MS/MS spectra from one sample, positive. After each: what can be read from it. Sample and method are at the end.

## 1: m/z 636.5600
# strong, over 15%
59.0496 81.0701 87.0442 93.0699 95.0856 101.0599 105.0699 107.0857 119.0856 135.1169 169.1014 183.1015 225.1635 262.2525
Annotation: Fragments with one fitting formula: 169.1014 C13H13+, 135.1169 C10H15+, 119.0856 C9H11+, 107.0857 C8H11+, 105.0699 C8H9+, 101.0599 C5H9O2+, 95.0856 C7H11+, 93.0699 C7H9+, 87.0442 C4H7O2+, 81.0701 C6H9+, 59.0496 C3H7O+. Retention time: 382 s.

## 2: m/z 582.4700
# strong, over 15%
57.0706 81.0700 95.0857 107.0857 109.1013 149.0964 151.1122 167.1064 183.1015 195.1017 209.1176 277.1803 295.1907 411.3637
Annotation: Fragments with one fitting formula: 151.1122 C10H15O+, 149.0964 C10H13O+, 109.1013 C8H13+, 107.0857 C8H11+, 95.0857 C7H11+, 81.0700 C6H9+, 57.0706 C4H9+. Candidate ion formulas, none certain: C34H64NO6+ (91% of fragment height). Retention time: 384 s.

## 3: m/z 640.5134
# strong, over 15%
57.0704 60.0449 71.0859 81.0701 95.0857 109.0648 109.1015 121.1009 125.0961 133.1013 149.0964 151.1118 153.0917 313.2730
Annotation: Ion formula probably C37H70NO7+. A better scan would help confirm this. Retention time: 385 s.
Peaks: 313.2730: C19H37O3+; 153.0917: C9H13O2+; 151.1118: C10H15O+; 149.0964: C10H13O+; 109.1015: C8H13+; 109.0648: C7H9O+; 95.0857: C7H11+; 81.0701: C6H9+; 71.0859: C5H11+; 57.0704: C4H9+

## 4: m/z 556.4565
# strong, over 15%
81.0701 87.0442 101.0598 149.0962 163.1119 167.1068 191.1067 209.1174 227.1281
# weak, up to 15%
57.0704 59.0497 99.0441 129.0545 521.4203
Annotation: C32H62NO6+; most likely C32H58O6 as [M+NH4]+. No structure assigned. Retention time: 382 s.
Peaks: 521.4203: C32H57O5+ (loss of H2O + NH3); 227.1281: C12H19O4+; 209.1174: C12H17O3+; 191.1067: C12H15O2+; 167.1068: C10H15O2+; 163.1119: C11H15O+; 149.0962: C10H13O+; 129.0545: C6H9O3+; 101.0598: C5H9O2+; 99.0441: C5H7O2+; 87.0442: C4H7O2+; 81.0701: C6H9+; 59.0497: C3H7O+; 57.0704: C4H9+

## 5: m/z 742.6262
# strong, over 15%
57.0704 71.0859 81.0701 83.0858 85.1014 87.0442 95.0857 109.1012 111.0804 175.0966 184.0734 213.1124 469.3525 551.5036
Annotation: Fragments with one fitting formula: 109.1012 C8H13+, 95.0857 C7H11+, 87.0442 C4H7O2+, 85.1014 C6H13+, 83.0858 C6H11+, 81.0701 C6H9+, 71.0859 C5H11+, 57.0704 C4H9+. Retention time: 381 s.

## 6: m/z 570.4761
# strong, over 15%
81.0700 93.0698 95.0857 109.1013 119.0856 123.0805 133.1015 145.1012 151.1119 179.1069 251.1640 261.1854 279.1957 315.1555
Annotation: Ion formula probably C33H64NO6+. This spectrum alone may not be enough to confirm it. Retention time: 383 s.
Peaks: 279.1957: C17H27O3+; 261.1854: C17H25O2+; 251.1640: C15H23O3+; 179.1069: C11H15O2+; 151.1119: C10H15O+; 145.1012: C11H13+; 119.0856: C9H11+; 109.1013: C8H13+; 95.0857: C7H11+; 93.0698: C7H9+; 81.0700: C6H9+

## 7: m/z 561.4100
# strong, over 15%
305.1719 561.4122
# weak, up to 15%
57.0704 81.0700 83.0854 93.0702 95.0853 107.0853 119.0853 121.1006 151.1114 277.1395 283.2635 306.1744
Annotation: C32H58NaO6+; most likely C32H58O6 as [M+Na]+. No structure assigned. A better scan would help confirm this. Retention time: 384 s.
Peaks: 561.4122: precursor; 305.1719: C16H26NaO4+; 119.0853: C9H11+; 95.0853: C7H11+; 81.0700: C6H9+

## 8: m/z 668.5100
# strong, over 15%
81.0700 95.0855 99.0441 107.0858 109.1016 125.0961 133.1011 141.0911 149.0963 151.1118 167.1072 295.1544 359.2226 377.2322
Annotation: Ion formula probably C38H70NO8+. Retention time: 382 s.
Peaks: 359.2226: C22H31O4+; 295.1544: C16H23O5+; 167.1072: C10H15O2+; 151.1118: C10H15O+; 149.0963: C10H13O+; 141.0911: C8H13O2+; 109.1016: C8H13+; 107.0858: C8H11+; 99.0441: C5H7O2+; 95.0855: C7H11+; 81.0700: C6H9+

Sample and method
Species: Homo sapiens
MS platform: Q Exactive
Study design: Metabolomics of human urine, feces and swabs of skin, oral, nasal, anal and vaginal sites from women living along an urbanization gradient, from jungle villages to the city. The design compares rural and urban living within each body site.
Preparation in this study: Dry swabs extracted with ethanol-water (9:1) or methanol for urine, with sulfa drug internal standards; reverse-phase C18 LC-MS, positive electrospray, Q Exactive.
Sample: clinical group: healthy; material: arm skin; method: C18 positive ESI, Q Exactive; extract: ethanol-water (9:1)
Title: Amerindians UrbanizationGradient
Keywords: feces, urine, skin, urban
MassIVE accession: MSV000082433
